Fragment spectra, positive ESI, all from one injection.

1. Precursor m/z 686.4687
dominant (>30%): [89.060 [C4H9O2+] 133.086 [C6H13O3+] 255.195 [C15H27O3+] 299.222 [C17H31O4+] 325.274 [C20H37O3+]]
intermediate (5-30%): [177.112 [C8H17O4+] 307.263 [C20H35O2+] 343.248 [C19H35O5+] 387.274 431.301]
-> Likely formula C33H64O13 ([M+NH4]+, ion C33H68NO13+). Confidence 0.82. Observed at 2505 s.

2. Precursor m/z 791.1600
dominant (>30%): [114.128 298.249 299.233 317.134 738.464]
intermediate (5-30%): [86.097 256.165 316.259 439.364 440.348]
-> By mass alone: 114.128 C7H16N+, 86.097 C5H12N+. Often a marker: 86.097 (leucine or isoleucine immonium); isomers are possible. Observed at 2508 s.

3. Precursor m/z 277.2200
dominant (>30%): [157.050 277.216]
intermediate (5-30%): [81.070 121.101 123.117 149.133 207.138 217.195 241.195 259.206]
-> Not annotated. Observed at 2511 s.

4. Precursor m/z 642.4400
dominant (>30%): [255.195 [C15H27O3+] 299.222 [C17H31O4+]]
intermediate (5-30%): [89.060 [C4H9O2+] 133.086 [C6H13O3+] 177.112 [C8H17O4+] 325.274 [C20H37O3+] 343.248 [C19H35O5+] 387.274 431.300]
minor (<5%): [607.405 [C31H59O11+ loss of H2O + NH3]]
-> Likely formula C31H60O12 ([M+NH4]+, ion C31H64NO12+). Confidence 0.89. Observed at 2513 s.

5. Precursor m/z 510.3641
dominant (>30%): [255.195 [C15H27O3+] 299.221]
intermediate (5-30%): [89.060 [C4H9O2+] 133.086 [C6H13O3+] 136.076 247.144 263.139 311.139 343.248 475.326 [C25H47O8+ loss of H2O + NH3]]
-> Likely formula C25H48O9 ([M+NH4]+, ion C25H52NO9+). Confidence 0.89. Observed at 2514 s.

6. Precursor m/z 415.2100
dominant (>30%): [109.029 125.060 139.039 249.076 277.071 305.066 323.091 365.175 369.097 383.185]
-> Reads as metal adduct ion. Confidence 0.69. Observed at 2515 s.

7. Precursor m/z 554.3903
dominant (>30%): [255.195 [C15H27O3+] 299.222 [C17H31O4+]]
intermediate (5-30%): [89.060 [C4H9O2+] 133.086 [C6H13O3+] 259.060 271.190 [C15H27O4+] 325.274 343.248 387.274 519.353 [C27H51O9+ loss of H2O + NH3]]
-> Likely formula C27H52O10 ([M+NH4]+, ion C27H56NO10+). Confidence 0.87. Observed at 2516 s.

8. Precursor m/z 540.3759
dominant (>30%): [101.071 [C4H9N2O+] 209.129 [C11H17N2O2+] 226.155 [C11H20N3O2+] 227.139 [C11H19N2O3+] 324.155 [C15H22N3O5+]]
intermediate (5-30%): [87.056 [C3H7N2O+] 183.174 [C12H23O+] 244.166 [C11H22N3O3+] 285.206 [C16H29O4+] 297.217 [C16H29N2O3+]]
-> Tentatively CCCCCCCCCCCC(=O)NC(CC(N)=O)C(=O)NC(CCC(N)=O)C(=O)NC(C=O)CC(C)C or a related isomer (C27H49N5O6, [M+H]+). Confidence 0.57. Observed at 2516 s.
Structure candidates for C27H49N5O6 [M+H]+, most likely first: CCCCCCCCCCCC(=O)NC(CC(N)=O)C(=O)NC(CCC(N)=O)C(=O)NC(C=O)CC(C)C, p=57% | not listed, p=43%

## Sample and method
Sample origin: Aspergillus nidulans
Acquired on: Q Exactive
Preparation in this study: Organic solvent extracts of fungal cultures analysed by LC-MS/MS on a Q Exactive.
Extract: organic solvent extract
Strain: FGSC A4
Genotype: rpdA knockdown
Study: Effect of HDAC inhibition on metabolome of Aspergillus nidulans and discovery of many aspercryptins
MassIVE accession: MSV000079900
